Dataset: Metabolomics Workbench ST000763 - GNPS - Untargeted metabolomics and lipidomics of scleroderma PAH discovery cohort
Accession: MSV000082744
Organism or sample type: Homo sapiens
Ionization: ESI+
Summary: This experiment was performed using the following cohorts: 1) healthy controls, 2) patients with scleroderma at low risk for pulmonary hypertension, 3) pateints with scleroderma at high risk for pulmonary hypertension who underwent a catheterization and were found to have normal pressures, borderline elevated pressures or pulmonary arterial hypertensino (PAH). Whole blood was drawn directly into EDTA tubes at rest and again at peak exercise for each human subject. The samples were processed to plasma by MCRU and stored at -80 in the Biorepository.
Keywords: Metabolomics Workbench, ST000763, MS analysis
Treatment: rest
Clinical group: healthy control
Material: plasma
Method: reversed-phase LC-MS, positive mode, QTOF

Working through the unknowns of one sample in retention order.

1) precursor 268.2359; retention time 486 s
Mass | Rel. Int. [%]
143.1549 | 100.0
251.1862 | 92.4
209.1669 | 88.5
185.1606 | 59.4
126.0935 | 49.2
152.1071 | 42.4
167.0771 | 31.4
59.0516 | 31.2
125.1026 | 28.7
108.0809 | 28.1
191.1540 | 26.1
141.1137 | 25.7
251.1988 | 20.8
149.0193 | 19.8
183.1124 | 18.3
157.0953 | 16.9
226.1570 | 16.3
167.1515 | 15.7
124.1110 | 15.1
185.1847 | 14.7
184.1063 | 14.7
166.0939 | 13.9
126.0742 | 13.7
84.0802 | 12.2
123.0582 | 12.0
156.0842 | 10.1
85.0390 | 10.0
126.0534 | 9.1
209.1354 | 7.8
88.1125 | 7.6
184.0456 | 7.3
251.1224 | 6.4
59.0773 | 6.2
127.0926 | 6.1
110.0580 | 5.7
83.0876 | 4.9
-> Low-mass fragments fit 143.1549 C8H19N2+, 88.1125 C5H14N+, 85.0390 C3H5N2O+, 84.0802 C5H10N+.

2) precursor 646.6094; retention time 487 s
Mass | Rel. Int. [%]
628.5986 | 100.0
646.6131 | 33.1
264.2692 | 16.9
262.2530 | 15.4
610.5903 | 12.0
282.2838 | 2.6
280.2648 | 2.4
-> The ion is C42H80NO3+.

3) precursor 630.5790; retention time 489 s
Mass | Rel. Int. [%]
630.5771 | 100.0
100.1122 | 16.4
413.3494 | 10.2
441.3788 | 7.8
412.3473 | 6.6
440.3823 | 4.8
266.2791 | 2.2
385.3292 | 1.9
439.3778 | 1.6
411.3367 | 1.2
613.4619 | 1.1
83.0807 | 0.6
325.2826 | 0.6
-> The ion is C39H77NNaO3+. Another ion of the same compound would help confirm this.

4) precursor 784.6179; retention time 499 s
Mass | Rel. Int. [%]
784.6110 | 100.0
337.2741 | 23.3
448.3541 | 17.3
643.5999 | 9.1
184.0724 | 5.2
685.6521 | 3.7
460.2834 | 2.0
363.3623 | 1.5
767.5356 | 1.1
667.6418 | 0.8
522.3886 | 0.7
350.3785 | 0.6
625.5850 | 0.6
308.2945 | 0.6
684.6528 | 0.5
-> Losses from the precursor: C2H8NO4P to 643.5999. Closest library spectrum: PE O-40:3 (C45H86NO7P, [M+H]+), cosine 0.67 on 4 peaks; too weak to name it.

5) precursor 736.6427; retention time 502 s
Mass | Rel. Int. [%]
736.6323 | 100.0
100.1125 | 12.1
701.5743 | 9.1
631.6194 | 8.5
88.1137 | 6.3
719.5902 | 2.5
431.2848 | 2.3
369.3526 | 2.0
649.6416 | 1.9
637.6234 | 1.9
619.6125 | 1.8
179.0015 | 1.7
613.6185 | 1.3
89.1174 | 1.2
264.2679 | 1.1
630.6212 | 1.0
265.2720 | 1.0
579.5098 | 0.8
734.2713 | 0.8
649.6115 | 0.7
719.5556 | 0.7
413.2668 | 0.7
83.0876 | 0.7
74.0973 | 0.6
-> Low-mass fragments fit 100.1125 C6H14N+, 74.0973 C4H12N+.

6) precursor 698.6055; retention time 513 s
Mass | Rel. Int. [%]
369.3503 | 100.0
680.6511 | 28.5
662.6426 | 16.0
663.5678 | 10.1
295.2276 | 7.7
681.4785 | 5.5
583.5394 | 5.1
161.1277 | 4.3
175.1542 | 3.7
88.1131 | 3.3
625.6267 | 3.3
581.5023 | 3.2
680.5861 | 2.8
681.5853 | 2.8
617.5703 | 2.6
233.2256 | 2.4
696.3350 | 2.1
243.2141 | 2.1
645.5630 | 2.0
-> Likely formula C45H76O4 ([M+NH4]+, ion C45H80NO4+). Likely class: Steroids and steroid derivatives. A better scan would help confirm this.
Peaks: 369.3503 C27H45+ | 295.2276 C18H31O3+

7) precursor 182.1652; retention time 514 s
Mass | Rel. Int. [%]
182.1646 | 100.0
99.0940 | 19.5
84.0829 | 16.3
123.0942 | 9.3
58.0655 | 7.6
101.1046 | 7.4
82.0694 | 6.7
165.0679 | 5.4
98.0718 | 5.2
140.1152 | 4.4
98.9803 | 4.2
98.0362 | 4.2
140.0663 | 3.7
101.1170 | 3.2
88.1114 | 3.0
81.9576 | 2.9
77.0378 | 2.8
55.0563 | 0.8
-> Tentative composition C10H20N3+. This spectrum alone may not be enough to confirm it.

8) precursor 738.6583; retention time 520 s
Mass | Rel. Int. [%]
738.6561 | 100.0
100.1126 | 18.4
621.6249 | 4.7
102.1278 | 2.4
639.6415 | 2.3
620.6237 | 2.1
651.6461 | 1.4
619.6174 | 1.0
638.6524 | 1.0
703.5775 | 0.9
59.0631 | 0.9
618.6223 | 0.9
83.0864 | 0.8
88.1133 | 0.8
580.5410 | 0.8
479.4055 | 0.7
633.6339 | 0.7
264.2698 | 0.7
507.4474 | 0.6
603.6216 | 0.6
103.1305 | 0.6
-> Low-mass fragments fit 102.1278 C6H16N+, 100.1126 C6H14N+.

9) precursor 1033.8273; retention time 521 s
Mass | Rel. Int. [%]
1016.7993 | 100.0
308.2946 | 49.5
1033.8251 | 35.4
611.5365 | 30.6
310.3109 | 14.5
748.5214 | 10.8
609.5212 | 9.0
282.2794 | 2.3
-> Tentative composition C61H114N2O8P+.

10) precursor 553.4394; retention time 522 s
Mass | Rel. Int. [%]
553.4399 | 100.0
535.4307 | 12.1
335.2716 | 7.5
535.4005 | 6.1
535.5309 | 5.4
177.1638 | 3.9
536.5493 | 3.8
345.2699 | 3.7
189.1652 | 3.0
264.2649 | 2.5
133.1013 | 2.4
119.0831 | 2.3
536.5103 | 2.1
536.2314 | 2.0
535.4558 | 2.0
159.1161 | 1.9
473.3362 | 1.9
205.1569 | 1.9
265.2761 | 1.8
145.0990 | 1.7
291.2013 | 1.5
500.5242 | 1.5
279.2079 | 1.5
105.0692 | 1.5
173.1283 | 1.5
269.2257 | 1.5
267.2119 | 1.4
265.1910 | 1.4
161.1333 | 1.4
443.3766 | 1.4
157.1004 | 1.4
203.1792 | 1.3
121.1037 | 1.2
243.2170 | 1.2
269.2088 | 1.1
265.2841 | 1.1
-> Tentative composition C40H57O+.

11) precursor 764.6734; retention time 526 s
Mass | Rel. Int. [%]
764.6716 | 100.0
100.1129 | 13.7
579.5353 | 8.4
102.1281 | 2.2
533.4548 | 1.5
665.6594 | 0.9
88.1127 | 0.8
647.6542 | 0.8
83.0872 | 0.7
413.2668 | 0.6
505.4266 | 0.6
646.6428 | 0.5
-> Low-mass fragments fit 102.1281 C6H16N+, 100.1129 C6H14N+, 88.1127 C5H14N+.

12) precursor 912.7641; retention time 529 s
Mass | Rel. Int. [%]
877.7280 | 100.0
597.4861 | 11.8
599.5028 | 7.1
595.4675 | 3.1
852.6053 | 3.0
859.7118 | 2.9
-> Tentative composition C57H102NO7+.
Peaks: 877.7280 C57H97O6+ (loss of H2O + NH3) | 599.5028 C39H67O4+ | 597.4861 C39H65O4+

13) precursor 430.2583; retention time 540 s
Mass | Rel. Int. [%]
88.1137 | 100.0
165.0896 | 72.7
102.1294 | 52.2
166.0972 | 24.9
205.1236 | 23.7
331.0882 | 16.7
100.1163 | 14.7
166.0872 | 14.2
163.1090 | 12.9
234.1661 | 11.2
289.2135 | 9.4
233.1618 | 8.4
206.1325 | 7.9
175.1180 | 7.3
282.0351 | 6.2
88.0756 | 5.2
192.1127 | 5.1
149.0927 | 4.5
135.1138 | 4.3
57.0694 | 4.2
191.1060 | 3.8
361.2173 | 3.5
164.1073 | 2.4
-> Low-mass fragments fit 166.0972 C8H12N3O+, 166.0872 C9H12NO2+, 88.0756 C4H10NO+.

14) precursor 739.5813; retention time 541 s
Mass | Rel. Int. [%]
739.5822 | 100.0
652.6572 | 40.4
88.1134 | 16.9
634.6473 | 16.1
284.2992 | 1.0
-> The ion is C45H80NaO6+. Another ion of the same compound would help confirm this.

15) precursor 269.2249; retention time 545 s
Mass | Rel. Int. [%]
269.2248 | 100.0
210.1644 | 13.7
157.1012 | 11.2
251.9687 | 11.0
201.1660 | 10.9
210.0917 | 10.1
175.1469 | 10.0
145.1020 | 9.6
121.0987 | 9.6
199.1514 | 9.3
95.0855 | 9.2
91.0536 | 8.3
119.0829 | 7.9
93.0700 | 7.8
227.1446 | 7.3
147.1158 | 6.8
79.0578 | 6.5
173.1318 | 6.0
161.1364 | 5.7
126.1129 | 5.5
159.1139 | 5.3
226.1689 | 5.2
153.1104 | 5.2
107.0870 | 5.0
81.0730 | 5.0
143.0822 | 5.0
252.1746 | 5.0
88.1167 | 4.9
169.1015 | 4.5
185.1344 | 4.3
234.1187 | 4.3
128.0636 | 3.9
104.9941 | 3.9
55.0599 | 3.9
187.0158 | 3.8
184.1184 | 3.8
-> Low-mass fragments fit 173.1318 C13H17+, 169.1015 C13H13+, 157.1012 C12H13+, 95.0855 C7H11+, 93.0700 C7H9+, 91.0536 C7H7+. Often a marker: 91.0536 (benzyl or tropylium); isomers are possible.

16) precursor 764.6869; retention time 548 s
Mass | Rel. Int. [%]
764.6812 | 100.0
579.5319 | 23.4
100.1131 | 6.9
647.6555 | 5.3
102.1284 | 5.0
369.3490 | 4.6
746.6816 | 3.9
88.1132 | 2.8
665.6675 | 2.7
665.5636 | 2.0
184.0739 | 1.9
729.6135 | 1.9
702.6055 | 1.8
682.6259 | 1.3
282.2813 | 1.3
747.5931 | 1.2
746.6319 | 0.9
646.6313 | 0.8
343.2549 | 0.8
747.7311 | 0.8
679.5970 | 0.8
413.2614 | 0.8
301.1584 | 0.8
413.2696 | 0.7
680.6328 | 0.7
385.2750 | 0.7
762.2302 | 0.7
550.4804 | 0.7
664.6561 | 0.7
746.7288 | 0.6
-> Losses from the precursor: H2O to 746.6816. Low-mass fragments fit 102.1284 C6H16N+, 100.1131 C6H14N+.
